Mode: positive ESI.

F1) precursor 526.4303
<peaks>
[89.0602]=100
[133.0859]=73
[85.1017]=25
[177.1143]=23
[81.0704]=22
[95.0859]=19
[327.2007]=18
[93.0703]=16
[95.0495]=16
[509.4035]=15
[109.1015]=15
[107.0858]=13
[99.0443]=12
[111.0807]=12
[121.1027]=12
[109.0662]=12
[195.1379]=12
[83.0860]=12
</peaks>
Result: Tentative composition C27H60NO8+. A better scan would help confirm this. It comes off at 5.8 min.
Peaks: 509.4035: C27H57O8+; 327.2007: C14H31O8+; 195.1379: C12H19O2+; 111.0807: C7H11O+; 109.1015: C8H13+; 107.0858: C8H11+; 99.0443: C5H7O2+; 95.0859: C7H11+; 95.0495: C6H7O+; 93.0703: C7H9+; 85.1017: C6H13+; 83.0860: C6H11+; 81.0704: C6H9+

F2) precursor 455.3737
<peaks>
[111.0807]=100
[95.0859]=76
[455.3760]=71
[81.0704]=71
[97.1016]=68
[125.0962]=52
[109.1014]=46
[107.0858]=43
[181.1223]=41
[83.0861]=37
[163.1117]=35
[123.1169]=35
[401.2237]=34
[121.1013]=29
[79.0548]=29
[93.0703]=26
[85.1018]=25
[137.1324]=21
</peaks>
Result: Tentative formulas, best first: C27H51O5+, score 0.72. Top candidate: [M+H]+ of C27H50O5. If C27H51O5+: peaks explained: 181.1223 C11H17O2+, 163.1117 C11H15O+, 137.1324 C10H17+, 123.1169 C9H15+, 111.0807 C7H11O+, 109.1014 C8H13+, 107.0858 C8H11+, 97.1016 C7H13+, 95.0859 C7H11+, 93.0703 C7H9+, 85.1018 C6H13+, 83.0861 C6H11+, 81.0704 C6H9+, 79.0548 C6H7+. It comes off at 5.9 min.

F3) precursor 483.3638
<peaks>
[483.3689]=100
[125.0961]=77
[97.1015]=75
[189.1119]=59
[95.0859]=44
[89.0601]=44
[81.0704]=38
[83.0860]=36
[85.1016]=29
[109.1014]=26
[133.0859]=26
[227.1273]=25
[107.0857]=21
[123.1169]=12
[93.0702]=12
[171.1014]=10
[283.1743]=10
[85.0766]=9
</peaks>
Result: Tentative formulas, best first: C23H51N2O8+, score 0.08. By mass alone: 171.1014 C9H15O3+, 123.1169 C9H15+, 109.1014 C8H13+, 107.0857 C8H11+, 97.1015 C7H13+, 95.0859 C7H11+, 93.0702 C7H9+, 89.0601 C4H9O2+, 85.1016 C6H13+, 85.0766 C4H9N2+, 83.0860 C6H11+, 81.0704 C6H9+. It comes off at 5.9 min.

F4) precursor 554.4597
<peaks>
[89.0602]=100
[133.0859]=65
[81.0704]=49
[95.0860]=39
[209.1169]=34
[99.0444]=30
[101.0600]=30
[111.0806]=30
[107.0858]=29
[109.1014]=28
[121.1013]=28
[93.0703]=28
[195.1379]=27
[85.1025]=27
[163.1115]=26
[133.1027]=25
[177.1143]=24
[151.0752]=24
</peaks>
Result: Tentative composition C29H64NO8+. A better scan would help confirm this. It comes off at 5.8 min.
Peaks: 209.1169: C12H17O3+; 195.1379: C12H19O2+; 163.1115: C11H15O+; 151.0752: C9H11O2+; 111.0806: C7H11O+; 109.1014: C8H13+; 107.0858: C8H11+; 101.0600: C5H9O2+; 99.0444: C5H7O2+; 95.0860: C7H11+; 93.0703: C7H9+; 81.0704: C6H9+

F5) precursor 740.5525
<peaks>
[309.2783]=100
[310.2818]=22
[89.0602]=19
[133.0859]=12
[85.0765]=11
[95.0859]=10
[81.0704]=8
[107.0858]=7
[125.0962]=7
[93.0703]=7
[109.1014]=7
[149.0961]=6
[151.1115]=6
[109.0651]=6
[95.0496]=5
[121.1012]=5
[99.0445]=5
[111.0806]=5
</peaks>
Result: C38H78NO12+; most likely C38H74O12 as [M+NH4]+. No structure assigned. A better scan would help confirm this. It comes off at 5.8 min.
Peaks: 309.2783: C20H37O2+; 151.1115: C10H15O+; 111.0806: C7H11O+; 109.1014: C8H13+; 109.0651: C7H9O+; 107.0858: C8H11+; 99.0445: C5H7O2+; 95.0859: C7H11+; 95.0496: C6H7O+; 93.0703: C7H9+; 89.0602: C4H9O2+; 81.0704: C6H9+
Structure candidates for C38H74O12 [M+NH4]+, most likely first: CCCCCCCCC=CCCCCCCCC(=O)OCCOCCOCCOCCOCCOCCOCCOCCOCCOCCO (in silico), p=0.18; not listed, p=0.82

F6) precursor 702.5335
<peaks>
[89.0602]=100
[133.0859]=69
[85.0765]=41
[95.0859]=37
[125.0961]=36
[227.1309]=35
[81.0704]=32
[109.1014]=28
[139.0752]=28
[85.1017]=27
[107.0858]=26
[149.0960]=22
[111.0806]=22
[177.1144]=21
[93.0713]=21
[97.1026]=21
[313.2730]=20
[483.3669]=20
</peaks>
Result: Tentative composition C35H76NO12+. A better scan would help confirm this. It comes off at 5.8 min.
Peaks: 313.2730: C19H37O3+; 227.1309: C15H17NO+•; 177.1144: C11H15NO+•; 139.0752: C8H11O2+; 111.0806: C7H11O+; 109.1014: C8H13+; 107.0858: C8H11+; 95.0859: C7H11+; 89.0602: C4H9O2+; 85.1017: C6H13+; 81.0704: C6H9+

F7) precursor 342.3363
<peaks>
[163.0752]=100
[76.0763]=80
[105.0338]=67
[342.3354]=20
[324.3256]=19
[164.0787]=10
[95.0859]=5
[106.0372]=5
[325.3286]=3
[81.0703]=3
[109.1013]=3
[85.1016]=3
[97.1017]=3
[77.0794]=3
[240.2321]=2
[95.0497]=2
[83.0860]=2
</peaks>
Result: C21H44NO2+; most likely C21H43NO2 as [M+H]+. No structure assigned. It comes off at 5.9 min.

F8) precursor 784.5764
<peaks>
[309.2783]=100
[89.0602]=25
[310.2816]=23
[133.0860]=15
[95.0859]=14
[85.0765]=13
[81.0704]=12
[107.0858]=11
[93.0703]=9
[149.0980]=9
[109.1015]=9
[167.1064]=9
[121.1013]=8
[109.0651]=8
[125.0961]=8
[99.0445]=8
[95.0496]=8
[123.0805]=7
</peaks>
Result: By mass alone: 109.1015 C8H13+, 109.0651 C7H9O+, 107.0858 C8H11+, 99.0445 C5H7O2+, 95.0859 C7H11+, 95.0496 C6H7O+, 93.0703 C7H9+, 89.0602 C4H9O2+, 85.0765 C4H9N2+, 81.0704 C6H9+. It comes off at 5.8 min.

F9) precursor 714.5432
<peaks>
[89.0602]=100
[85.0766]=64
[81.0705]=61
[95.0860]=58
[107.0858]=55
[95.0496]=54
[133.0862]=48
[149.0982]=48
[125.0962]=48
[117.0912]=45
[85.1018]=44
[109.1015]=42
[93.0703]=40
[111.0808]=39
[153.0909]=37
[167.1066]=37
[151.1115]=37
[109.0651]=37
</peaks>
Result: By mass alone: 151.1115 C10H15O+, 117.0912 C6H13O2+, 111.0808 C7H11O+, 109.1015 C8H13+, 109.0651 C7H9O+, 107.0858 C8H11+, 95.0860 C7H11+, 95.0496 C6H7O+, 93.0703 C7H9+, 89.0602 C4H9O2+, 85.1018 C6H13+, 85.0766 C4H9N2+, 81.0705 C6H9+. It comes off at 5.9 min.

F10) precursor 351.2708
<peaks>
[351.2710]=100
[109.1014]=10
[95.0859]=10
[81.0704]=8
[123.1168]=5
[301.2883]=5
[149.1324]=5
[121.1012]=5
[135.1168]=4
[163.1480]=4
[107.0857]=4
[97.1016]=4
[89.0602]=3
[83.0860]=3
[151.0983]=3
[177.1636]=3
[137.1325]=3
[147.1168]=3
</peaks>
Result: By mass alone: 163.1480 C12H19+, 149.1324 C11H17+, 147.1168 C11H15+, 137.1325 C10H17+, 135.1168 C10H15+, 123.1168 C9H15+, 109.1014 C8H13+, 107.0857 C8H11+, 97.1016 C7H13+, 95.0859 C7H11+, 89.0602 C4H9O2+, 83.0860 C6H11+, 81.0704 C6H9+. It comes off at 5.9 min.

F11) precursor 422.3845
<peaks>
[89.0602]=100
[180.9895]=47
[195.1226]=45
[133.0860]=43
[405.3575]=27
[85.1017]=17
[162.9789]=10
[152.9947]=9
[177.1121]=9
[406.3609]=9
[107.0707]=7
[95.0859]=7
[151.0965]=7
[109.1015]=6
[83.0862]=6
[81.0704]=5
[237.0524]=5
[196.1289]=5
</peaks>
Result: [M+NH4]+ of C23H48O5; a weak lead is 2-[2-[2-(2-pentadecoxyethoxy)ethoxy]ethoxy]ethanol, CCCCCCCCCCCCCCCOCCOCCOCCOCCO or something close to it. It comes off at 5.9 min.
Peaks: 405.3575: C23H49O5+; 195.1226: C8H19O5+; 151.0965: C6H15O4+; 109.1015: C8H13+; 107.0707: C4H11O3+; 95.0859: C7H11+; 85.1017: C6H13+; 83.0862: C6H11+; 81.0704: C6H9+
Structure candidates for C23H48O5 [M+NH4]+, most likely first: 2-[2-[2-(2-pentadecoxyethoxy)ethoxy]ethoxy]ethanol, CCCCCCCCCCCCCCCOCCOCCOCCOCCO, p=0.42; not listed, p=0.58

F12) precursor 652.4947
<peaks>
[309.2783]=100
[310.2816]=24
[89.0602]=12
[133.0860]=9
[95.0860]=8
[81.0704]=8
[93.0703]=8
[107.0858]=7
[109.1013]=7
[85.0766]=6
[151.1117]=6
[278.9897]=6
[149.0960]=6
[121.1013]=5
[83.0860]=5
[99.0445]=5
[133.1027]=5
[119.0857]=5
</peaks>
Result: [M+NH4]+ of C34H66O10; a weak lead is CCCCCCCCC=CCCCCCCCC(=O)OCCOCCOCCOCCOCCOCCOCCOCCO or something close to it. It comes off at 5.9 min.
Peaks: 309.2783: C20H37O2+; 151.1117: C10H15O+; 119.0857: C9H11+; 109.1013: C8H13+; 107.0858: C8H11+; 99.0445: C5H7O2+; 95.0860: C7H11+; 93.0703: C7H9+; 83.0860: C6H11+; 81.0704: C6H9+

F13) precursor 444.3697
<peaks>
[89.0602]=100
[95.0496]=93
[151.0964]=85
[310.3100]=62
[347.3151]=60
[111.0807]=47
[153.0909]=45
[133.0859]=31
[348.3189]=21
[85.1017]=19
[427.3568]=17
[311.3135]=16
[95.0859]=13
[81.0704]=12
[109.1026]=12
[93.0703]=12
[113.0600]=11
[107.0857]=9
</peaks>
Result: Tentative composition C25H50NO5+. It comes off at 5.9 min.
Peaks: 347.3151: C20H43O4+; 310.3100: C20H40NO+; 151.0964: C6H15O4+; 113.0600: C6H9O2+; 111.0807: C7H11O+; 107.0857: C8H11+; 95.0859: C7H11+; 95.0496: C6H7O+; 93.0703: C7H9+; 85.1017: C6H13+; 81.0704: C6H9+

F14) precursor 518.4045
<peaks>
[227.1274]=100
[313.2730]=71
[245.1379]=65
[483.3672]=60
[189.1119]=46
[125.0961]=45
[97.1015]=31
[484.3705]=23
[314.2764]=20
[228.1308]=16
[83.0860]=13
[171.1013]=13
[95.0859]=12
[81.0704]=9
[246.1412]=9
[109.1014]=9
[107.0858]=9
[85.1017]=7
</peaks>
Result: Tentative composition C28H56NO7+. It comes off at 5.9 min.
Peaks: 483.3672: C28H51O6+; 313.2730: C19H37O3+; 245.1379: C12H21O5+; 227.1274: C12H19O4+; 189.1119: C9H17O4+; 171.1013: C9H15O3+; 109.1014: C8H13+; 107.0858: C8H11+; 97.1015: C7H13+; 95.0859: C7H11+; 85.1017: C6H13+; 83.0860: C6H11+; 81.0704: C6H9+

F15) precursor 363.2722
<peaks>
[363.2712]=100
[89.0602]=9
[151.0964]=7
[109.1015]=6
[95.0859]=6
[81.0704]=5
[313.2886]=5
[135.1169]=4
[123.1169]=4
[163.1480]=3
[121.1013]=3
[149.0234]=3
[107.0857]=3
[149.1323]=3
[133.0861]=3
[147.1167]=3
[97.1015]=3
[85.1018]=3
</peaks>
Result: Tentative formulas, best first: C19H39O6+, score 0.36. By mass alone: 163.1480 C12H19+, 149.1323 C11H17+, 147.1167 C11H15+, 135.1169 C10H15+, 123.1169 C9H15+, 109.1015 C8H13+, 107.0857 C8H11+, 97.1015 C7H13+, 95.0859 C7H11+, 89.0602 C4H9O2+, 85.1018 C6H13+, 81.0704 C6H9+. It comes off at 5.9 min.

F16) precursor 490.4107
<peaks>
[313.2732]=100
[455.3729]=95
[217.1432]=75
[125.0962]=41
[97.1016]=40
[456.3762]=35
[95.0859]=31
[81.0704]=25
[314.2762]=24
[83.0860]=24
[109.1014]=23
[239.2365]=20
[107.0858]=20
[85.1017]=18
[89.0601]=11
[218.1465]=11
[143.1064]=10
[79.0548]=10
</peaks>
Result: Tentative composition C27H56NO6+. It comes off at 5.9 min.
Peaks: 455.3729: C27H51O5+; 313.2732: C19H37O3+; 239.2365: C16H31O+; 217.1432: C11H21O4+; 143.1064: C8H15O2+; 109.1014: C8H13+; 107.0858: C8H11+; 97.1016: C7H13+; 95.0859: C7H11+; 85.1017: C6H13+; 83.0860: C6H11+; 81.0704: C6H9+; 79.0548: C6H7+

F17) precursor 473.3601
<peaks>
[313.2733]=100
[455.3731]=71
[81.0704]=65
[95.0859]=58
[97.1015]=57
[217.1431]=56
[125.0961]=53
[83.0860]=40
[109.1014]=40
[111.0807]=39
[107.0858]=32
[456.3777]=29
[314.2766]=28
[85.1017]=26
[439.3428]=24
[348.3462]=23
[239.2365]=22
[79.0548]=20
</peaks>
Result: Tentative composition C30H49O4+. A better scan would help confirm this. It comes off at 5.9 min.
Peaks: 313.2733: C19H37O3+; 239.2365: C16H31O+; 217.1431: C11H21O4+; 111.0807: C7H11O+; 109.1014: C8H13+; 107.0858: C8H11+; 97.1015: C7H13+; 95.0859: C7H11+; 85.1017: C6H13+; 83.0860: C6H11+; 81.0704: C6H9+; 79.0548: C6H7+

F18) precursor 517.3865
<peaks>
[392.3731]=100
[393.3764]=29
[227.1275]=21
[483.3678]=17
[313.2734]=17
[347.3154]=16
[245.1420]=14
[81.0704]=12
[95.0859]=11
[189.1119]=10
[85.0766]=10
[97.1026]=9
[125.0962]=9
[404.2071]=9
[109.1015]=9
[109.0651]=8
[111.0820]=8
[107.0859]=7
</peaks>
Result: By mass alone: 109.1015 C8H13+, 109.0651 C7H9O+, 107.0859 C8H11+, 95.0859 C7H11+, 85.0766 C4H9N2+, 81.0704 C6H9+. It comes off at 5.9 min.

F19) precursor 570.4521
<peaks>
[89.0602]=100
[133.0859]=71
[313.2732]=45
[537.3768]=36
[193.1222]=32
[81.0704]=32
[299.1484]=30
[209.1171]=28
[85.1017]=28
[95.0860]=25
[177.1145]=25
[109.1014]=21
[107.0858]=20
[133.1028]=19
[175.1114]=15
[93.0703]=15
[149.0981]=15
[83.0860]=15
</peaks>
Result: By mass alone: 109.1014 C8H13+, 107.0858 C8H11+, 95.0860 C7H11+, 93.0703 C7H9+, 89.0602 C4H9O2+, 85.1017 C6H13+, 83.0860 C6H11+, 81.0704 C6H9+. It comes off at 5.9 min.

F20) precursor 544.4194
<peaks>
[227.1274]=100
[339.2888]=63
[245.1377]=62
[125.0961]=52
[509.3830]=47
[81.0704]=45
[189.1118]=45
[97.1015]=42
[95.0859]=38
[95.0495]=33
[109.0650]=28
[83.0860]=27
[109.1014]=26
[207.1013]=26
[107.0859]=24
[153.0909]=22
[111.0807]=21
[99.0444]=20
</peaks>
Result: Tentative composition C30H58NO7+. It comes off at 5.9 min.
Peaks: 509.3830: C30H53O6+; 339.2888: C21H39O3+; 245.1377: C12H21O5+; 227.1274: C12H19O4+; 207.1013: C12H15O3+; 189.1118: C9H17O4+; 111.0807: C7H11O+; 109.1014: C8H13+; 109.0650: C7H9O+; 107.0859: C8H11+; 99.0444: C5H7O2+; 97.1015: C7H13+; 95.0859: C7H11+; 95.0495: C6H7O+; 83.0860: C6H11+; 81.0704: C6H9+

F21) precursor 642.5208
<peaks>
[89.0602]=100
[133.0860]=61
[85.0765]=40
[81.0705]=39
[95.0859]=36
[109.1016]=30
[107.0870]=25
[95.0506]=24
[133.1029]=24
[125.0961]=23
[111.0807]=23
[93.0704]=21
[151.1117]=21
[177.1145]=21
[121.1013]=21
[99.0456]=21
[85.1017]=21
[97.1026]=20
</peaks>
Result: By mass alone: 151.1117 C10H15O+, 111.0807 C7H11O+, 109.1016 C8H13+, 95.0859 C7H11+, 93.0704 C7H9+, 89.0602 C4H9O2+, 85.1017 C6H13+, 85.0765 C4H9N2+, 81.0705 C6H9+. It comes off at 5.9 min.

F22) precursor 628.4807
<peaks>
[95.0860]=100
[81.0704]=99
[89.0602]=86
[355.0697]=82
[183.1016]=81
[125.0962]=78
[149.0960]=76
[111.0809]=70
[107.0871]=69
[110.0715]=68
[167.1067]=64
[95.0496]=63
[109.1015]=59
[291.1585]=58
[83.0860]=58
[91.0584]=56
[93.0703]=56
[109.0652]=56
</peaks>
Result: Tentative composition C35H66NO8+. It comes off at 6.0 min.
Peaks: 291.1585: C17H23O4+; 183.1016: C10H15O3+; 167.1067: C10H15O2+; 111.0809: C7H11O+; 109.1015: C8H13+; 109.0652: C7H9O+; 95.0860: C7H11+; 95.0496: C6H7O+; 93.0703: C7H9+; 83.0860: C6H11+; 81.0704: C6H9+

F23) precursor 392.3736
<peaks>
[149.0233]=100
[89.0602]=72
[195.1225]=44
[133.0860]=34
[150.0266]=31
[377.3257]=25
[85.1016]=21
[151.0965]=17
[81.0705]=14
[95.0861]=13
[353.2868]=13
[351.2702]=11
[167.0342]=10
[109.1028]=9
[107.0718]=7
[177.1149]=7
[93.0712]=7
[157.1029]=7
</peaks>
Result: Tentative composition C22H50NO4+. It comes off at 6.0 min.

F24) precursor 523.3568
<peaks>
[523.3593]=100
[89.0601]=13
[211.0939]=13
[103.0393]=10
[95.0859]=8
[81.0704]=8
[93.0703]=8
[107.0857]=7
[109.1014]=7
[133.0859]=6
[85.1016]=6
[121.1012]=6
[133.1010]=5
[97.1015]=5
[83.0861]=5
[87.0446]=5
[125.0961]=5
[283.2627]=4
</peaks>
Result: By mass alone: 109.1014 C8H13+, 107.0857 C8H11+, 103.0393 C4H7O3+, 97.1015 C7H13+, 95.0859 C7H11+, 93.0703 C7H9+, 89.0601 C4H9O2+, 87.0446 C4H7O2+, 85.1016 C6H13+, 83.0861 C6H11+, 81.0704 C6H9+. It comes off at 5.8 min.

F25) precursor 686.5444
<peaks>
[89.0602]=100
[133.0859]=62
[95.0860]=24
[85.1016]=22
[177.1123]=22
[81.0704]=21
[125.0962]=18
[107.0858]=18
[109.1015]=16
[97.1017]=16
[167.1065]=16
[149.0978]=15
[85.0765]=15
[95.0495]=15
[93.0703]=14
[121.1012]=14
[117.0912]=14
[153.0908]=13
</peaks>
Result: By mass alone: 117.0912 C6H13O2+, 109.1015 C8H13+, 107.0858 C8H11+, 97.1017 C7H13+, 95.0860 C7H11+, 95.0495 C6H7O+, 93.0703 C7H9+, 89.0602 C4H9O2+, 85.1016 C6H13+, 85.0765 C4H9N2+, 81.0704 C6H9+. It comes off at 5.9 min.

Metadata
Listed for the study as a whole: Homo sapiens, environmental samples
Instrument: Orbitrap (Q-Exactive)
Preparation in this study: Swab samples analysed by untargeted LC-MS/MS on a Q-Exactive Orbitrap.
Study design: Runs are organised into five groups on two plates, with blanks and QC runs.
Material: swab
